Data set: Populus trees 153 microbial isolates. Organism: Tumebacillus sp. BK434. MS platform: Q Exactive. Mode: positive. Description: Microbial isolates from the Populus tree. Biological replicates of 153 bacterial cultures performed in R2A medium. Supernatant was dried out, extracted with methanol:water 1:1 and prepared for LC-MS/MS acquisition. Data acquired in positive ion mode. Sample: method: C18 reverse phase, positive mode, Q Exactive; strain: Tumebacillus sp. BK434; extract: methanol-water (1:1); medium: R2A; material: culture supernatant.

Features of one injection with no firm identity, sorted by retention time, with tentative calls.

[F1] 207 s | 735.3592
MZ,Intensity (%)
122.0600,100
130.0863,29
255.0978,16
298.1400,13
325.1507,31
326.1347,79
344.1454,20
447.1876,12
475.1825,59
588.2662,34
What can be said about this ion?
By mass alone: 130.0863 C6H12NO2+, 122.0600 C7H8NO+. No confident formula. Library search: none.

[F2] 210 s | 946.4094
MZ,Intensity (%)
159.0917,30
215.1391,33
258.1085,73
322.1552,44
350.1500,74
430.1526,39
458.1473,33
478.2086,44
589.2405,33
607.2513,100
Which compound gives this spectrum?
By mass alone: 159.0917 C10H11N2+. Possible markers: 159.0917 (tryptophan immonium). No confident formula. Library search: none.

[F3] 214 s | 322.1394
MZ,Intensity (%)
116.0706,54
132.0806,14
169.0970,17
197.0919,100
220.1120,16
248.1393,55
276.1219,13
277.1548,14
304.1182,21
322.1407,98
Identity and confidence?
C15H20N3O5+; most likely C15H19N3O5 as [M+H]+. No structure assigned. (p = 0.71).
Annotated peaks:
m/z 322.1407 precursor
m/z 248.1393 C13H18N3O2+ (C2H2O3 lost)
m/z 197.0919 C9H13N2O3+
m/z 169.0970 C8H13N2O2+
m/z 132.0806 C9H10N+
m/z 116.0706 C5H10NO2+

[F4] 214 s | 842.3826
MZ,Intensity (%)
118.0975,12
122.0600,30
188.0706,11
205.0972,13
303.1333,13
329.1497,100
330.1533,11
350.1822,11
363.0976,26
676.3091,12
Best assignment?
By mass alone: 122.0600 C7H8NO+, 118.0975 C4H12N3O+. No confident formula. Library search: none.

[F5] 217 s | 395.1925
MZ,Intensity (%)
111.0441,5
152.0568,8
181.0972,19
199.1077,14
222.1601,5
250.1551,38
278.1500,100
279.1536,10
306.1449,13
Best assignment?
C18H27N4O6+; most likely C18H26N4O6 as [M+H]+. No structure assigned. (p = 0.77).
Annotated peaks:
m/z 306.1449 C15H20N3O4+ (C3H7NO2 lost)
m/z 278.1500 C14H20N3O3+
m/z 250.1551 C13H20N3O2+
m/z 222.1601 C12H20N3O+
m/z 199.1077 C9H15N2O3+
m/z 181.0972 C9H13N2O2+
m/z 111.0441 C6H7O2+

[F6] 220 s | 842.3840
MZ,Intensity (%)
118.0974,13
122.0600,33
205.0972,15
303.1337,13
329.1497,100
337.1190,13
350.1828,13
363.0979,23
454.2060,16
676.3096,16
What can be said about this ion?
By mass alone: 122.0600 C7H8NO+, 118.0974 C4H12N3O+. No confident formula. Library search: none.

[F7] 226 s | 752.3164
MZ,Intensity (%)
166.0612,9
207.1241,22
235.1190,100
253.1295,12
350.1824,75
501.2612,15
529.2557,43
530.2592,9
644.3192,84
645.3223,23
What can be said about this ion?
No confident formula. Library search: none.

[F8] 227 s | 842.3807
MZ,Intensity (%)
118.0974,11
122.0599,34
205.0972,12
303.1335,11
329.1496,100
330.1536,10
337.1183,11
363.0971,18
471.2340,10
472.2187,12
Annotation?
By mass alone: 122.0599 C7H8NO+, 118.0974 C4H12N3O+. No confident formula. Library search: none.

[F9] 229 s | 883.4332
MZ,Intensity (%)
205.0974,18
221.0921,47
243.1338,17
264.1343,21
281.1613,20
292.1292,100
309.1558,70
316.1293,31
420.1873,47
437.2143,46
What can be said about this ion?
No confident formula. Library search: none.

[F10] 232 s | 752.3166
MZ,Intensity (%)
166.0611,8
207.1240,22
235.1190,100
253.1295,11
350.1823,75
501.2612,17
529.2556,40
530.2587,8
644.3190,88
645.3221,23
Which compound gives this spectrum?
No confident formula. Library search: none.

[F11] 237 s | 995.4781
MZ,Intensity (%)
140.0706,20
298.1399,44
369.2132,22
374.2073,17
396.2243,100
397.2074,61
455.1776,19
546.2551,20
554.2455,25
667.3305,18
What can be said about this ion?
By mass alone: 140.0706 C7H10NO2+. No confident formula. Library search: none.

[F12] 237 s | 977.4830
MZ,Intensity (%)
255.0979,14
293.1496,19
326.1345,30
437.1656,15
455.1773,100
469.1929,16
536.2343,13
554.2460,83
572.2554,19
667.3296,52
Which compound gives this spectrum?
No confident formula. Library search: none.

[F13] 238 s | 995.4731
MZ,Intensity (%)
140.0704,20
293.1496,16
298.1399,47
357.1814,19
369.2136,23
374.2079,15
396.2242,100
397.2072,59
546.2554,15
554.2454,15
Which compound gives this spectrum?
By mass alone: 140.0704 C7H10NO2+. No confident formula. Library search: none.

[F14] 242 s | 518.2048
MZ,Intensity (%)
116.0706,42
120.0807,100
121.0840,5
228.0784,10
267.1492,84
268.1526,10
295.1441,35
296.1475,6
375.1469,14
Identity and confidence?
C25H33N3O7P+; most likely C25H32N3O7P as [M+H]+. No structure assigned. Likely class: Carboxylic acids and derivatives. (p = 0.78).
Annotated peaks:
m/z 375.1469 C19H24N2O4P+
m/z 295.1441 C18H19N2O2+
m/z 267.1492 C17H19N2O+
m/z 228.0784 C10H15NO3P+
m/z 120.0807 C8H10N+
m/z 116.0706 C5H10NO2+

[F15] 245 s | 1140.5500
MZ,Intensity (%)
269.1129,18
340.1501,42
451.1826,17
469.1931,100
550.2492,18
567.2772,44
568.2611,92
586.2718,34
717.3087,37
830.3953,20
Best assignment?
No confident formula. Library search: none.

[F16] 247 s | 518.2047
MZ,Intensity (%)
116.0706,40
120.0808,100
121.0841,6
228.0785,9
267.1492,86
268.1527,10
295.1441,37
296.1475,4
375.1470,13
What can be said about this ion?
C25H33N3O7P+; most likely C25H32N3O7P as [M+H]+. No structure assigned. Likely class: Carboxylic acids and derivatives. (p = 0.78).
Annotated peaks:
m/z 375.1470 C19H24N2O4P+
m/z 295.1441 C18H19N2O2+
m/z 267.1492 C17H19N2O+
m/z 228.0785 C10H15NO3P+
m/z 120.0808 C8H10N+
m/z 116.0706 C5H10NO2+

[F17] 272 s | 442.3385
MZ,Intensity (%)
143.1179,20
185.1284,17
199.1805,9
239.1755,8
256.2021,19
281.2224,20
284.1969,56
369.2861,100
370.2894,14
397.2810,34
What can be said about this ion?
Mass differences fit C2H7N to 397.2810. By mass alone: 143.1179 C7H15N2O+. Candidate ion formulas, none certain: C22H44N5O4+, score 0.26. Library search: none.

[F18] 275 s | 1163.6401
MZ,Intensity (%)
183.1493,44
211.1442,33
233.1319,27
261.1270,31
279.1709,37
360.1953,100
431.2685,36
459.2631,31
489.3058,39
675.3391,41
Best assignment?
No confident formula. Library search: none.

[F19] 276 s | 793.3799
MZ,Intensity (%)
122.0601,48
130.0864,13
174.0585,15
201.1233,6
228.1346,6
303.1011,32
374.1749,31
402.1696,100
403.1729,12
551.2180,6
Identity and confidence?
By mass alone: 130.0864 C6H12NO2+, 122.0601 C7H8NO+. No confident formula. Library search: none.

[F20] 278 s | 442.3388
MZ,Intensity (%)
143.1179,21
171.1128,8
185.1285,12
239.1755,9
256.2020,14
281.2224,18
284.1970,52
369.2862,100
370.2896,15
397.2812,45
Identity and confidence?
Mass differences fit C2H7N to 397.2812. By mass alone: 171.1128 C8H15N2O2+, 143.1179 C7H15N2O+. Candidate ion formulas, none certain: C22H44N5O4+, score 0.34. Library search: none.

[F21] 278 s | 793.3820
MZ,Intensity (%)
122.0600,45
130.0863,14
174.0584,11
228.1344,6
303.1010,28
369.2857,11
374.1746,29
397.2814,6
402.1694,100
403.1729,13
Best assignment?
By mass alone: 130.0863 C6H12NO2+, 122.0600 C7H8NO+. No confident formula. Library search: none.

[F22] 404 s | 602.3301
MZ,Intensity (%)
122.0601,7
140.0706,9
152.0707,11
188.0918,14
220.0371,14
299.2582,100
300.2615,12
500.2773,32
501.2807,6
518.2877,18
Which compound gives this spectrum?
By mass alone: 152.0707 C8H10NO2+, 140.0706 C7H10NO2+, 122.0601 C7H8NO+. No confident formula. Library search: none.

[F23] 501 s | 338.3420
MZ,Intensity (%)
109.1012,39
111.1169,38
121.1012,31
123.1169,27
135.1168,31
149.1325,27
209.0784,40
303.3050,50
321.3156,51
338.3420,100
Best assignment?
Tentatively the lipid FA 22:1 amide (C22H43NO, [M+H]+). (p = 0.58).
Annotated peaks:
m/z 338.3420 precursor
m/z 321.3156 C22H41O+ (NH3 lost)
m/z 303.3050 C22H39+ (H2O + NH3 lost)
m/z 149.1325 C11H17+
m/z 135.1168 C10H15+
m/z 123.1169 C9H15+
m/z 121.1012 C9H13+
m/z 111.1169 C8H15+
m/z 109.1012 C8H13+

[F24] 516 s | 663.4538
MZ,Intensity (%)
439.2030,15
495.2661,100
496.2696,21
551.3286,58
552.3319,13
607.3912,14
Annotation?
[M+H]+ of C42H63O4P, probably Tris(2,4-di-tert-butylphenyl)phosphate, CC(C)(C)c1ccc(OP(=O)(Oc2ccc(C(C)(C)C)cc2C(C)(C)C)Oc2ccc(C(C)(C)C)cc2C(C)(C)C)c(C(C)(C)C)c1. Likely class: Organic phosphoric acids and derivatives. (p = 0.84).
Chance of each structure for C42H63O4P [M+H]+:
Tris(2,4-di-tert-butylphenyl)phosphate, CC(C)(C)c1ccc(OP(=O)(Oc2ccc(C(C)(C)C)cc2C(C)(C)C)Oc2ccc(C(C)(C)C)cc2C(C)(C)C)c(C(C)(C)C)c1, p=0.84
other, p=0.16
Annotated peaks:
m/z 607.3912 C38H56O4P+ (C4H8 lost)
m/z 551.3286 C34H48O4P+
m/z 495.2661 C30H40O4P+
m/z 439.2030 C26H32O4P+

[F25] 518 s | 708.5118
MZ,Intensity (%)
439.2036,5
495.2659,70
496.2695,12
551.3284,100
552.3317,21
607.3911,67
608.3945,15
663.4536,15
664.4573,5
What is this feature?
Mass differences fit C2H7N to 663.4536. Candidate ion formulas, none certain: C44H71NO4P+, score 0.16. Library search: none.

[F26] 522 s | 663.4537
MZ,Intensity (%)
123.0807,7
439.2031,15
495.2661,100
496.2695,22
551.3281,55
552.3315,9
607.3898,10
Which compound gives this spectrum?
[M+H]+ of C42H63O4P, probably Tris(2,4-di-tert-butylphenyl)phosphate, CC(C)(C)c1ccc(OP(=O)(Oc2ccc(C(C)(C)C)cc2C(C)(C)C)Oc2ccc(C(C)(C)C)cc2C(C)(C)C)c(C(C)(C)C)c1. Likely class: Organic phosphoric acids and derivatives. (p = 0.82).
Chance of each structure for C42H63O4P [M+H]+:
Tris(2,4-di-tert-butylphenyl)phosphate, CC(C)(C)c1ccc(OP(=O)(Oc2ccc(C(C)(C)C)cc2C(C)(C)C)Oc2ccc(C(C)(C)C)cc2C(C)(C)C)c(C(C)(C)C)c1, p=0.82
other, p=0.18
Annotated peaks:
m/z 607.3898 C38H56O4P+ (C4H8 lost)
m/z 551.3281 C34H48O4P+
m/z 495.2661 C30H40O4P+
m/z 439.2031 C26H32O4P+
m/z 123.0807 C8H11O+

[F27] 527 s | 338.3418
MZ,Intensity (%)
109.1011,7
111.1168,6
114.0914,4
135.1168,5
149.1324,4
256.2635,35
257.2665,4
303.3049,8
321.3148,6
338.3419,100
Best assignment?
C22H44NO+; most likely C22H43NO as [M+H]+. No structure assigned. Likely class: Fatty Acyls. (p = 0.92).
Annotated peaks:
m/z 338.3419 precursor
m/z 321.3148 C22H41O+ (NH3 lost)
m/z 303.3049 C22H39+ (H2O + NH3 lost)
m/z 256.2635 C16H34NO+ (C6H10 lost)
m/z 149.1324 C11H17+
m/z 135.1168 C10H15+
m/z 114.0914 C6H12NO+
m/z 111.1168 C8H15+
m/z 109.1011 C8H13+

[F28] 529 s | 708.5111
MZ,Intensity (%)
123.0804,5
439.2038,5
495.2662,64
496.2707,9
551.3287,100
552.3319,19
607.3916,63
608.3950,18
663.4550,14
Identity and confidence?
Mass differences fit C2H7N to 663.4550. Candidate ion formulas, none certain: C44H71NO4P+, score 0.09. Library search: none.

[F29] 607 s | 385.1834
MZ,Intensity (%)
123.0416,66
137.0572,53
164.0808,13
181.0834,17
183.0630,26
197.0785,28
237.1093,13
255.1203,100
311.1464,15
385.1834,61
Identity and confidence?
Ion formula probably C17H30NaO8+. (p = 0.60).
Annotated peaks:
m/z 385.1834 precursor
m/z 311.1464 C14H24NaO6+ (C3H6O2 lost)
m/z 255.1203 C11H20NaO5+
m/z 237.1093 C11H18NaO4+
m/z 197.0785 C8H14NaO4+
m/z 183.0630 C7H12NaO4+
m/z 181.0834 C8H14NaO3+
m/z 137.0572 C6H10NaO2+
m/z 123.0416 C5H8NaO2+

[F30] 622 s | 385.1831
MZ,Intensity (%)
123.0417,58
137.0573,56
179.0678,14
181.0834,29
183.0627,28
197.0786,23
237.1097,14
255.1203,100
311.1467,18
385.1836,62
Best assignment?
Ion formula probably C17H30NaO8+. (p = 0.60).
Annotated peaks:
m/z 385.1836 precursor
m/z 311.1467 C14H24NaO6+ (C3H6O2 lost)
m/z 255.1203 C11H20NaO5+
m/z 237.1097 C11H18NaO4+
m/z 197.0786 C8H14NaO4+
m/z 183.0627 C7H12NaO4+
m/z 181.0834 C8H14NaO3+
m/z 179.0678 C8H12NaO3+
m/z 137.0573 C6H10NaO2+
m/z 123.0417 C5H8NaO2+

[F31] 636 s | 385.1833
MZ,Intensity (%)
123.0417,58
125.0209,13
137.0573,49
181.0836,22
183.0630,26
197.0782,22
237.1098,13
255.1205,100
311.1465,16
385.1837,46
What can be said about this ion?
Ion formula probably C17H30NaO8+. (p = 0.60).
Annotated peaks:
m/z 385.1837 precursor
m/z 311.1465 C14H24NaO6+ (C3H6O2 lost)
m/z 255.1205 C11H20NaO5+
m/z 237.1098 C11H18NaO4+
m/z 197.0782 C8H14NaO4+
m/z 183.0630 C7H12NaO4+
m/z 181.0836 C8H14NaO3+
m/z 137.0573 C6H10NaO2+
m/z 125.0209 C4H6NaO3+
m/z 123.0417 C5H8NaO2+
